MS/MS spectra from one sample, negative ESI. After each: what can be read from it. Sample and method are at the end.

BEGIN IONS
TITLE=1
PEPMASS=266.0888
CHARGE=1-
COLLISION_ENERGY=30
80.965 4
137.035 2
150.042 100 C5H4N5O- from *n1cnc2c(O)nc(=N)[nH]c21
150.067 7 C7H8N3O-
176.058 5 C7H6N5O-
219.983 9
222.088 7
266.089 41 C10H12N5O4- (precursor)
END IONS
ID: Likely 2'-Deoxyguanosine, N=c1nc(O)c2ncn(C3CC(O)C(CO)O3)c2[nH]1 (C10H13N5O4, [M-H]-). Likely class: Purine nucleosides. Estimated probability 0.77. Retention time: 60 s.
Ranked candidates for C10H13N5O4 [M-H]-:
  2'-Deoxyguanosine, N=c1nc(O)c2ncn(C3CC(O)C(CO)O3)c2[nH]1 (0.77)
  not listed (0.23)

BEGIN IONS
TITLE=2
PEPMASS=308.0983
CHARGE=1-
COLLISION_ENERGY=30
80.965 5
87.008 6 C3H3O3-
128.035 100 C5H6NO3-
226.119 5
END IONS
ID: Ion C11H18NO9-, likely [M-H]- of C11H19NO9; structure open. A better scan would help confirm this. Estimated probability 0.91. Retention time: 59 s.
Ranked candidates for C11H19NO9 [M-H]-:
  N-acetylneuraminate, CC(=O)NC1C(O)CC(O)(C(=O)O)OC1C(O)C(O)CO (0.30)
  Aceneuramic acid, CC(=O)NC(C(O)CC(=O)C(=O)O)C(O)C(O)C(O)CO (0.13)
  3-acetyl-5-amino-4,6,7,8,9-pentahydroxy-2-oxononanoic acid, CC(=O)C(C(=O)C(=O)O)C(O)C(N)C(O)C(O)C(O)CO (0.08)
  NC(CCC(=O)O)C(=O)OC(C=O)C(O)C(O)C(O)CO (0.05)
  not listed (0.44)

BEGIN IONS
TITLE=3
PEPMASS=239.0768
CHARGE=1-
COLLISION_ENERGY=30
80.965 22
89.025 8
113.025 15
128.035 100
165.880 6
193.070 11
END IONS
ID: Tentative composition C8H15O8-. Some main peaks are unassigned, so the spectrum may be mixed. Retention time: 62 s.

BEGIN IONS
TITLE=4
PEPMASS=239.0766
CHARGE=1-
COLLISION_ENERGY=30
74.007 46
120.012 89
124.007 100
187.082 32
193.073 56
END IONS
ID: Tentative composition C8H15O8-. Some main peaks are unassigned, so the spectrum may be mixed. Retention time: 54 s.

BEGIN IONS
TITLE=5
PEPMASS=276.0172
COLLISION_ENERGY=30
128.035 4 C5H6NO3-
146.046 4 C5H8NO4-
186.022 100 C7H8NO3S-
196.060 3
204.033 7 C7H10NO4S-
215.001 5 C8H7O5S-
219.018 3
230.011 47 C8H8NO5S-
232.027 3
245.099 3
248.022 34
258.991 7 C9H7O7S-
276.018 22 C9H10NO7S- (precursor)
END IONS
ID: Tentative composition C9H10NO7S-. Estimated probability 0.67. Retention time: 61 s.

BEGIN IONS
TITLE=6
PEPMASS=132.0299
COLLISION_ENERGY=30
43.019 2
71.014 22 C3H3O2-
72.993 5 C2HO3-
88.040 40 C3H6NO2-
89.025 6 C3H5O3-
89.035 5
114.019 4 C4H4NO3-
115.003 100 C4H3O4-
132.030 49 C4H6NO4- (precursor)
END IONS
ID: Likely Aspartic acid, NC(CC(=O)O)C(=O)O or a close isomer (C4H7NO4, [M-H]-). Estimated probability 0.86. Retention time: 53 s.
Ranked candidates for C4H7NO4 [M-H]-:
  Aspartic acid, NC(CC(=O)O)C(=O)O (0.48)
  not listed (0.52)

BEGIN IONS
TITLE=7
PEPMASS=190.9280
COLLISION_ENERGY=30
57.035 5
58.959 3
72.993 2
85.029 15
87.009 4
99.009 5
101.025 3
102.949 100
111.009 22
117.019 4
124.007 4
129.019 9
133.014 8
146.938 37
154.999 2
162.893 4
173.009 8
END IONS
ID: Likely inorganic or metal-containing ion. A better scan would help confirm this. Estimated probability 0.78. Retention time: 52 s.

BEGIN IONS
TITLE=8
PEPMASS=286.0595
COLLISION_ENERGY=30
104.035 2
124.007 13 C2H6NO3S-
166.018 100 C4H8NO4S-
286.060 3 C8H16NO8S- (precursor)
END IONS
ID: Ion C8H16NO8S-, likely [M-H]- of C8H17NO8S; structure open. Estimated probability 0.74. Retention time: 53 s.
Ranked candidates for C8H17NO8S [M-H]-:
  O=S(=O)(O)CCNC1OC(CO)C(O)C(O)C1O (0.11)
  O=CC(NCCS(=O)(=O)O)C(O)C(O)C(O)CO (in silico) (0.06)
  O=C(CNCCS(=O)(=O)O)C(O)C(O)C(O)CO (0.04)
  not listed (0.79)

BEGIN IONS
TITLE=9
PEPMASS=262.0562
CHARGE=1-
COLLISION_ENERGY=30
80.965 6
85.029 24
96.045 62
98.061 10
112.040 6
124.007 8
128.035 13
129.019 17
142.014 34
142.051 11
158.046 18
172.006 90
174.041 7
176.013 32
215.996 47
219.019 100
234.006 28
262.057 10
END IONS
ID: Tentative composition C9H12NO8-. Some main peaks are unassigned, so the spectrum may be mixed. The spectrum may be mixed. Retention time: 57 s.

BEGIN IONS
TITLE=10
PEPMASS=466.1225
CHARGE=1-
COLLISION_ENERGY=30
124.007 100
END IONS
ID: Formula candidates: C16H25N3O11P- (69% of fragment height); C27H20N3O3S- (69% of fragment height). Top candidate: [M-H]- of C16H26N3O11P. Retention time: 54 s.

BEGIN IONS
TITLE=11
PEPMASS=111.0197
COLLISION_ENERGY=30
41.998 29 CNO-
78.959 1
111.020 100 C4H3N2O2- (precursor)
END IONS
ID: Tentatively Uracil, O=c1cc[nH]c(=O)[nH]1 (C4H4N2O2, [M-H]-). Estimated probability 0.52. Retention time: 53 s.
Ranked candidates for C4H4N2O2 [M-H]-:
  Uracil, O=c1cc[nH]c(=O)[nH]1 (0.52)
  5-methylimidazole-2,4-dione, CC1=NC(=O)NC1=O (0.05)
  not listed (0.43)

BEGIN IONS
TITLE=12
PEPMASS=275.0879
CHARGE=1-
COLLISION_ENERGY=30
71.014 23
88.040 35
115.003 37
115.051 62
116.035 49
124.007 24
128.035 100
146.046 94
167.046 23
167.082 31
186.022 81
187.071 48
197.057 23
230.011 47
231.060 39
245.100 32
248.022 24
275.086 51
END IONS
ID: Precursor loses C5H7NO3 to 146.046. Fragments with one fitting formula: 167.082 C8H11N2O2-, 146.046 C5H8NO4-, 128.035 C5H6NO3-, 116.035 C4H6NO3-, 115.051 C4H7N2O2-, 115.003 C4H3O4-, 88.040 C3H6NO2-, 71.014 C3H3O2-. Retention time: 59 s.

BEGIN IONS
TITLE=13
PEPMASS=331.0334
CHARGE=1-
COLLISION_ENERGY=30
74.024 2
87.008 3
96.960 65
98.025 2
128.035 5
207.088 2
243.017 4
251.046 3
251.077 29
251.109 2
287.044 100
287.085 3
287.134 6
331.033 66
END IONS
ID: Formula candidates: C9H15O11S- (67% of fragment height). Top candidate: [M-H]- of C9H16O11S. If C9H15O11S-: assigned ions: 287.044 C8H15O9S-, 251.077 C9H15O8-, 243.017 C6H11O8S-, 96.960 HO4S-. Precursor loses CO2 to 287.044, SO3 to 251.077. Retention time: 61 s.

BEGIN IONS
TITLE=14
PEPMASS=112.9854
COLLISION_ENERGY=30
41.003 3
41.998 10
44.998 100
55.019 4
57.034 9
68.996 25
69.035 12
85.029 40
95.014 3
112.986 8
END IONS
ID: Ion C2F3O2-, likely [M-H]- of C2HF3O2; structure open. Some main peaks are unassigned, so the spectrum may be mixed. Retention time: 56 s.

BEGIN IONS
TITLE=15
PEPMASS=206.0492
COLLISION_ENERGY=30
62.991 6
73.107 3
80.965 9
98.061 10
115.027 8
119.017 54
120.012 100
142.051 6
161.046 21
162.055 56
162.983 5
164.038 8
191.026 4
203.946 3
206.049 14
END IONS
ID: Fragments with one fitting formula: 142.051 C6H8NO3-, 98.061 C5H8NO-. Retention time: 62 s.

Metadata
Source: Mus musculus
Instrument: Thermo Orbitrap Exploris 120
Strain: C57BL/6J
Dose: 24 mg/kg
Time: 8 weeks
Extract: 80% methanol-water
Material: ileal contents
Treatment: sodium fluoride (gavage)
Dataset: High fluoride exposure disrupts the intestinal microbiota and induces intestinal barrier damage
